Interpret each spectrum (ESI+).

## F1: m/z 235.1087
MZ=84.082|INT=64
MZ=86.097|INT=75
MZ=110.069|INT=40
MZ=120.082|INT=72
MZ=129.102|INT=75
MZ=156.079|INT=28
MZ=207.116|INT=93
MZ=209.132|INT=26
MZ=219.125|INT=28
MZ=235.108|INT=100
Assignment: Ion formula probably C12H15N2O3+. Elutes at 1.6 min.

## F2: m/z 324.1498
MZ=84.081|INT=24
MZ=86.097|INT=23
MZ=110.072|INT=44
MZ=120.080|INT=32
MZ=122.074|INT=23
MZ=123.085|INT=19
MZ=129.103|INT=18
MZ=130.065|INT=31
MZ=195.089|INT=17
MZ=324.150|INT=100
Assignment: Fragments with one fitting formula: 130.065 C9H8N+, 129.103 C6H13N2O+, 120.080 C8H10N+, 86.097 C5H12N+, 84.081 C5H10N+. Commonly read as 130.065 (indole methylene), 120.080 (phenylalanine immonium), 86.097 (leucine or isoleucine immonium), though other structures fit. Elutes at 1.6 min.

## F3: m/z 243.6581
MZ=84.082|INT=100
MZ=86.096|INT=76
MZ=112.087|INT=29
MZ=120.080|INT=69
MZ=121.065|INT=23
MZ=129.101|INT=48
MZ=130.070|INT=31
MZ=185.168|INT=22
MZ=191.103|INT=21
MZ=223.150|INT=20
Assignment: No annotation. Elutes at 1.6 min.

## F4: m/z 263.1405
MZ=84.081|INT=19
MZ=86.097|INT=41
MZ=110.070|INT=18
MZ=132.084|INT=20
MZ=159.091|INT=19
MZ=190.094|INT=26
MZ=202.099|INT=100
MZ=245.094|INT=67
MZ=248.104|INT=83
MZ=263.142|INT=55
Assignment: Fragments with one fitting formula: 86.097 C5H12N+, 84.081 C5H10N+. Commonly read as 86.097 (leucine or isoleucine immonium), 84.081 (lysine or pipecolate immonium), though other structures fit. Elutes at 1.6 min.

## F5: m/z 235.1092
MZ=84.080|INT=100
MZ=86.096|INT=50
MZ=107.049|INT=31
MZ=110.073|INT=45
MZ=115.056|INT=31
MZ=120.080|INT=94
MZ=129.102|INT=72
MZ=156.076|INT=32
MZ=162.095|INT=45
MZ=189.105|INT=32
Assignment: The ion is C12H15N2O3+. This scan alone may not settle the call. Elutes at 1.6 min.

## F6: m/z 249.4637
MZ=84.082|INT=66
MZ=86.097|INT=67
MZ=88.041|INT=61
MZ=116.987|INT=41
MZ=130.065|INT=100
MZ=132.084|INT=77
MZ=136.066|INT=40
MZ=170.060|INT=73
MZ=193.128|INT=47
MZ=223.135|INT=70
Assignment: Unknown. Elutes at 1.6 min.

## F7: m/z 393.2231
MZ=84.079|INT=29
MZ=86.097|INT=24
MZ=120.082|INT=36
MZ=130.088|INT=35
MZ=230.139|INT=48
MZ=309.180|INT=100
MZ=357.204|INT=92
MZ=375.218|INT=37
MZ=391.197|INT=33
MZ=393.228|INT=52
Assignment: Fragments with one fitting formula: 130.088 C6H12NO2+, 86.097 C5H12N+. Commonly read as 86.097 (leucine or isoleucine immonium), though other structures fit. Elutes at 1.6 min.

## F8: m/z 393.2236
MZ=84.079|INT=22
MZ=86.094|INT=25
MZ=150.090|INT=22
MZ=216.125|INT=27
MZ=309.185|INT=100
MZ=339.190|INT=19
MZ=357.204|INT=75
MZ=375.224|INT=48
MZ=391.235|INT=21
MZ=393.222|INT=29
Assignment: Ion formula probably C17H33N2O8+. This scan alone may not settle the call. Elutes at 1.6 min.

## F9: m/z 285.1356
MZ=82.052|INT=5
MZ=83.060|INT=3 C4H7N2+
MZ=86.096|INT=5 C5H12N+ (C10H5N3O2 lost)
MZ=110.072|INT=28 C5H8N3+ (C10H9NO2 lost)
MZ=120.081|INT=7 C8H10N+ (C7H7N3O2 lost)
MZ=129.104|INT=6
MZ=166.063|INT=3
MZ=212.120|INT=7 C13H14N3+ (C2H3NO2 lost)
MZ=257.143|INT=5
MZ=285.136|INT=100 C15H17N4O2+ precursor
Assignment: Ion formula probably C15H17N4O2+. Elutes at 1.7 min.
Candidates, with the chance of each: CYCLO(-HIS-PHE), O=C1NC(Cc2cnc[nH]2)C(=O)NC1Cc1ccccc1 as [M+H]+, p=0.35; Phe-his, NC(Cc1ccccc1)C(=O)NC(Cc1cnc[nH]1)C(=O)O as [M+H-H2O]+, p=0.10; not listed, p=0.55

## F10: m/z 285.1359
MZ=82.054|INT=2
MZ=84.081|INT=3 C5H10N+
MZ=86.096|INT=5 C5H12N+ (C10H5N3O2 lost)
MZ=110.072|INT=26 C5H8N3+ (C10H9NO2 lost)
MZ=120.081|INT=10 C8H10N+ (C7H7N3O2 lost)
MZ=129.103|INT=3
MZ=166.061|INT=4 C7H8N3O2+ (C8H9N lost)
MZ=212.120|INT=4
MZ=257.142|INT=7 C14H17N4O+ (CO lost)
MZ=285.136|INT=100 C15H17N4O2+ precursor
Assignment: Ion C15H17N4O2+, likely [M+H]+ of C15H16N4O2; structure open. Class: Carboxylic acids and derivatives. Elutes at 1.7 min.
Candidates for C15H16N4O2 [M+H]+, with the chance of each: CYCLO(-HIS-PHE), O=C1NC(Cc2cnc[nH]2)C(=O)NC1Cc1ccccc1, p=0.61; not listed, p=0.39

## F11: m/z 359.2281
MZ=84.082|INT=23
MZ=86.096|INT=100 C5H12N+
MZ=110.073|INT=14
MZ=129.104|INT=36
MZ=133.060|INT=15 C4H9N2O3+
MZ=168.082|INT=11 C12H10N+ (C4H21N3O5 lost)
MZ=199.182|INT=69 C11H23N2O+ (C5H8N2O4 lost)
MZ=227.175|INT=38 C12H23N2O2+ (C4H8N2O3 lost)
MZ=316.797|INT=12
MZ=330.180|INT=12
Assignment: Ion C16H31N4O5+, likely [M+H]+ of C16H30N4O5; structure open. This scan alone may not settle the call. Elutes at 1.7 min.

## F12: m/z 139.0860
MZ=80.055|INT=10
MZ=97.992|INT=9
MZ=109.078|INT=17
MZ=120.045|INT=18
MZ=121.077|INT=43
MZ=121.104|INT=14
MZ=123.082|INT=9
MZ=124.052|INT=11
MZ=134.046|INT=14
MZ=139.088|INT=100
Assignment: The ion is C7H11N2O+. This scan alone may not settle the call. Elutes at 1.7 min.

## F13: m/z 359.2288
MZ=84.081|INT=44 C5H10N+
MZ=86.097|INT=100 C5H12N+
MZ=120.083|INT=17
MZ=129.103|INT=47 C6H13N2O+
MZ=133.060|INT=27 C4H9N2O3+
MZ=136.077|INT=19 C8H10NO+
MZ=199.180|INT=74 C11H23N2O+ (C5H8N2O4 lost)
MZ=227.176|INT=49 C12H23N2O2+ (C4H8N2O3 lost)
MZ=357.216|INT=18
MZ=359.234|INT=20 C16H31N4O5+ precursor
Assignment: Ion formula probably C16H31N4O5+. Elutes at 1.7 min.
Candidates for C16H30N4O5 [M+H]+, with the chance of each: Ile-Leu-Asn, CCC(C)C(N)C(=O)NC(CC(C)C)C(=O)NC(CC(N)=O)C(=O)O, p=0.14; Ile-Ile-Asn, CCC(C)C(N)C(=O)NC(C(=O)NC(CC(N)=O)C(=O)O)C(C)CC, p=0.10; Leu-Ile-Asn, CCC(C)C(NC(=O)C(N)CC(C)C)C(=O)NC(CC(N)=O)C(=O)O, p=0.08; Leu-Leu-Asn, CC(C)CC(N)C(=O)NC(CC(C)C)C(=O)NC(CC(N)=O)C(=O)O, p=0.04; not listed, p=0.64

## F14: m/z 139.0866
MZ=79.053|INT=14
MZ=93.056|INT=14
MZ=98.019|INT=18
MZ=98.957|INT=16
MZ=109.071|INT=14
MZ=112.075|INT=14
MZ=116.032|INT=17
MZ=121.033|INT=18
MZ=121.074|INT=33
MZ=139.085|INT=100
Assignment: The ion is C7H11N2O+. This scan alone may not settle the call. Elutes at 1.7 min.

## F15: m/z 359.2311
MZ=84.080|INT=59 C5H10N+
MZ=86.096|INT=100 C5H12N+
MZ=110.072|INT=28 C5H8N3+
MZ=129.105|INT=36
MZ=133.064|INT=17 C7H7N3+•
MZ=136.075|INT=23 C8H10NO+
MZ=199.182|INT=44 C11H23N2O+ (C5H8N2O4 lost)
MZ=200.188|INT=29
MZ=227.182|INT=19
MZ=246.146|INT=19 C10H20N3O4+ (C6H11NO lost)
Assignment: Ion C16H31N4O5+, likely [M+H]+ of C16H30N4O5; structure open. Class: Polypeptides. This scan alone may not settle the call. Elutes at 1.7 min.
Candidates for C16H30N4O5 [M+H]+, with the chance of each: Ile-Leu-Asn, CCC(C)C(N)C(=O)NC(CC(C)C)C(=O)NC(CC(N)=O)C(=O)O, p=0.04; Leu-Ile-Asn, CCC(C)C(NC(=O)C(N)CC(C)C)C(=O)NC(CC(N)=O)C(=O)O, p=0.03; Leu-Leu-Asn, CC(C)CC(N)C(=O)NC(CC(C)C)C(=O)NC(CC(N)=O)C(=O)O, p=0.03; not listed, p=0.90

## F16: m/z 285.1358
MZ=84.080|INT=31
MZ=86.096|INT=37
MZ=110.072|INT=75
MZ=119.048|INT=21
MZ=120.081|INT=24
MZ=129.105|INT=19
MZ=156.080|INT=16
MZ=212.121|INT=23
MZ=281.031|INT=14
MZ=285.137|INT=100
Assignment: Fragments with one fitting formula: 120.081 C8H10N+, 86.096 C5H12N+, 84.080 C5H10N+. Commonly read as 120.081 (phenylalanine immonium), 86.096 (leucine or isoleucine immonium), 84.080 (lysine or pipecolate immonium), though other structures fit. Candidate ion formulas, none certain: C15H17N4O2+ (score 0.27, explains 57%). Elutes at 1.8 min.

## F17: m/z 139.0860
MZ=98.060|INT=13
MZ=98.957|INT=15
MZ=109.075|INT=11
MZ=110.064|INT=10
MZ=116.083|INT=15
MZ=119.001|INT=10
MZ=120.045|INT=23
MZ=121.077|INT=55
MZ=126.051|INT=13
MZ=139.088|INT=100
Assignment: Losses from the precursor: CH2O to 109.075. Candidate ion formulas, none certain: C7H11N2O+ (score 0.72, explains 31%). If right, neutral C7H10N2O, [M+H]+. Under C7H11N2O+: fragment formulas: 121.077 C7H9N2+, 98.060 C5H8NO+. Elutes at 1.8 min.

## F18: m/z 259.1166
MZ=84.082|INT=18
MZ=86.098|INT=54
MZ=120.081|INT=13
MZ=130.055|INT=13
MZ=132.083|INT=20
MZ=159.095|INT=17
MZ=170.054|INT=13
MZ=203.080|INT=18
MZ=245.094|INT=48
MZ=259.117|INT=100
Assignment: Fragments with one fitting formula: 120.081 C8H10N+, 86.098 C5H12N+, 84.082 C5H10N+. Commonly read as 120.081 (phenylalanine immonium), 86.098 (leucine or isoleucine immonium), 84.082 (lysine or pipecolate immonium), though other structures fit. Elutes at 1.8 min.

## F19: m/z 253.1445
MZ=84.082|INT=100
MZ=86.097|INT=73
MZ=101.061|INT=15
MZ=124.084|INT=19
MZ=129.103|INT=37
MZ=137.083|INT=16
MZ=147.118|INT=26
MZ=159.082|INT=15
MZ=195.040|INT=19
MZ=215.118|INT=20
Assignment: Fragments with one fitting formula: 129.103 C6H13N2O+, 101.061 C5H9O2+, 86.097 C5H12N+. Commonly read as 86.097 (leucine or isoleucine immonium), though other structures fit. Elutes at 1.8 min.

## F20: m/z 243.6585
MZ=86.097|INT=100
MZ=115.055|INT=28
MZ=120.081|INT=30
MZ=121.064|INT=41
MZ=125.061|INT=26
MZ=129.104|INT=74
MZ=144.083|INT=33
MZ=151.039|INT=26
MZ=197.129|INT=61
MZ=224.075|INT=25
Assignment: No annotation. Elutes at 1.8 min.

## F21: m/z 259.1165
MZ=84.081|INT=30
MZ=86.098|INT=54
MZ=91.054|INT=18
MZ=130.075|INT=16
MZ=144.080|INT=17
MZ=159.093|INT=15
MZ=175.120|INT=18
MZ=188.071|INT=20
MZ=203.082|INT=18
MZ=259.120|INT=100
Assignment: Fragments with one fitting formula: 91.054 C7H7+, 86.098 C5H12N+, 84.081 C5H10N+. Commonly read as 91.054 (benzyl or tropylium), 86.098 (leucine or isoleucine immonium), 84.081 (lysine or pipecolate immonium), though other structures fit. Elutes at 1.8 min.

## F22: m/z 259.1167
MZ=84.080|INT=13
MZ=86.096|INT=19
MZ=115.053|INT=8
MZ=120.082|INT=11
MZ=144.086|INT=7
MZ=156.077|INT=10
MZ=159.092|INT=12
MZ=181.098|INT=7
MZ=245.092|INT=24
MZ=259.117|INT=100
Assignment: Fragments with one fitting formula: 159.092 C10H11N2+, 120.082 C8H10N+, 86.096 C5H12N+. Commonly read as 159.092 (tryptophan immonium), 120.082 (phenylalanine immonium), 86.096 (leucine or isoleucine immonium), though other structures fit. Elutes at 1.8 min.

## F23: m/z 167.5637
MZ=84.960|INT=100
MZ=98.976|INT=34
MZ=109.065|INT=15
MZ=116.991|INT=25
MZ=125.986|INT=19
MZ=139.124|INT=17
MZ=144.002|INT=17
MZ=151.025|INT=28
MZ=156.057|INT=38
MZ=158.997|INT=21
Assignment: Unassigned. Elutes at 1.8 min.

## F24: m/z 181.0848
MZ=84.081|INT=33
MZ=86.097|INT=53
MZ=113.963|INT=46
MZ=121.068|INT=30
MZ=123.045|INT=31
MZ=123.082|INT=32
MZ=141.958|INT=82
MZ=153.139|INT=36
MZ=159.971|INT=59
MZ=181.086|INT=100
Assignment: Likely inorganic or metal-containing ion. This scan alone may not settle the call. Elutes at 1.8 min.

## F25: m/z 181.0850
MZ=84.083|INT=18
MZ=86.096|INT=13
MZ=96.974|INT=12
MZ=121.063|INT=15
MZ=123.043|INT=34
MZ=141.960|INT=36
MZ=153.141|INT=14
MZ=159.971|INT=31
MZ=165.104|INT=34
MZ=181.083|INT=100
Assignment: Losses from the precursor: C2H4O2 to 121.063. Elutes at 1.8 min.

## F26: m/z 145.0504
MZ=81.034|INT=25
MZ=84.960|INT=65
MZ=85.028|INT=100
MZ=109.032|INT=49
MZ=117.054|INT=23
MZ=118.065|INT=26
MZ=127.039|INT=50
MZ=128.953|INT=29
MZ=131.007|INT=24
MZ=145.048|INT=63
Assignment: Losses from the precursor: H2O to 127.039, CH2O2 + H2O to 81.034. Fragments with one fitting formula: 117.054 C5H9O3+. Elutes at 1.9 min.

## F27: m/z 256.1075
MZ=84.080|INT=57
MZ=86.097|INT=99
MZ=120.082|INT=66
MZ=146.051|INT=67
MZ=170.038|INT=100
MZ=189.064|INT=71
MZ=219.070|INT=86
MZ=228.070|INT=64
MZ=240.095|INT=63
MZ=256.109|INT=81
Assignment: Ion formula probably C14H14N3O2+. Possibly formed in the source. Some main peaks are unassigned, so the spectrum may be mixed. Elutes at 1.9 min.

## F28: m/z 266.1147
MZ=86.098|INT=4
MZ=177.092|INT=3 C11H13O2+ (CH3N3O2 lost)
MZ=190.099|INT=10 C10H12N3O+ (C2H4O3 lost)
MZ=202.099|INT=39 C11H12N3O+ (CH2O2 + H2O lost)
MZ=203.102|INT=5
MZ=220.110|INT=11
MZ=236.105|INT=10 C11H14N3O3+ (CH2O lost)
MZ=248.104|INT=48 C12H14N3O3+ (H2O lost)
MZ=249.109|INT=7
MZ=266.116|INT=100 C12H16N3O4+ precursor
Assignment: Ion C12H16N3O4+, likely [M+H]+ of C12H15N3O4; structure open. Elutes at 1.9 min.

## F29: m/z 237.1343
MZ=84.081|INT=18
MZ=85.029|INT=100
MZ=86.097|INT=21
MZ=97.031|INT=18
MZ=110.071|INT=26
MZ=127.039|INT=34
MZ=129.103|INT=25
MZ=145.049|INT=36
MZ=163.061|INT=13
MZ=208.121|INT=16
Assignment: Fragments with one fitting formula: 129.103 C6H13N2O+, 86.097 C5H12N+, 84.081 C5H10N+. Commonly read as 86.097 (leucine or isoleucine immonium), 84.081 (lysine or pipecolate immonium), though other structures fit. Elutes at 1.9 min.

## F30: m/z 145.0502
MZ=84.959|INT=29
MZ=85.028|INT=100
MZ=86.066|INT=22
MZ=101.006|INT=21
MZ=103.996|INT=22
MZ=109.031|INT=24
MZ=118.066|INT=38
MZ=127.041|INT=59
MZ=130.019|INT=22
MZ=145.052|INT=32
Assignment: The ion is C6H9O4+. Some main peaks are unassigned, so the spectrum may be mixed. Elutes at 1.9 min.

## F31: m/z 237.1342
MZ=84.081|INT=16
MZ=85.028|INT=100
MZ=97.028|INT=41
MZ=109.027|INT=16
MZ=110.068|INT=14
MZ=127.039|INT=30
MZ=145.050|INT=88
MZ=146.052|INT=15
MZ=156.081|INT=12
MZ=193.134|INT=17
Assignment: Fragments with one fitting formula: 156.081 C11H10N+, 84.081 C5H10N+. Commonly read as 84.081 (lysine or pipecolate immonium), though other structures fit. Elutes at 1.9 min.

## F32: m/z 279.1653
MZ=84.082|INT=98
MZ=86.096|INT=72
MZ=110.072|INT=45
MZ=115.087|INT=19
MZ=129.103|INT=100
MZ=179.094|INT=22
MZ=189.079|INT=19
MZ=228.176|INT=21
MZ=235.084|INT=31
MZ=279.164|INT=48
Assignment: Fragments with one fitting formula: 129.103 C6H13N2O+, 115.087 C5H11N2O+, 86.096 C5H12N+, 84.082 C5H10N+. Commonly read as 86.096 (leucine or isoleucine immonium), 84.082 (lysine or pipecolate immonium), though other structures fit. Elutes at 1.9 min.

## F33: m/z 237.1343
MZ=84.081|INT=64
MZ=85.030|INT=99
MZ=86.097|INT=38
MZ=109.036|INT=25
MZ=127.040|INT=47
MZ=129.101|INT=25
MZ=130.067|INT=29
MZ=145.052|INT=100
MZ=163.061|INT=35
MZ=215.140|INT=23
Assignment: Fragments with one fitting formula: 86.097 C5H12N+, 84.081 C5H10N+. Commonly read as 86.097 (leucine or isoleucine immonium), 84.081 (lysine or pipecolate immonium), though other structures fit. Elutes at 1.9 min.

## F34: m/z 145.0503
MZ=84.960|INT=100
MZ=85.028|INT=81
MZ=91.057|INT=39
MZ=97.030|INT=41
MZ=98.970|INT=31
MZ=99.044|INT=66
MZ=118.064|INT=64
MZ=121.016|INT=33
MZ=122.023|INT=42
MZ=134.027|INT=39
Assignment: Ion formula probably C6H9O4+. Some main peaks are unassigned, so the spectrum may be mixed. Elutes at 1.9 min.

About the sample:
MS platform: maXis
Study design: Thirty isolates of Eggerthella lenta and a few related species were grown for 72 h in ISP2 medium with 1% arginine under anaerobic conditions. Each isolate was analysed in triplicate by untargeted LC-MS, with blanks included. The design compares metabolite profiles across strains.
Method: maXis
Run type: blank
Project: UCSF E lenta cultures of 30 isolates
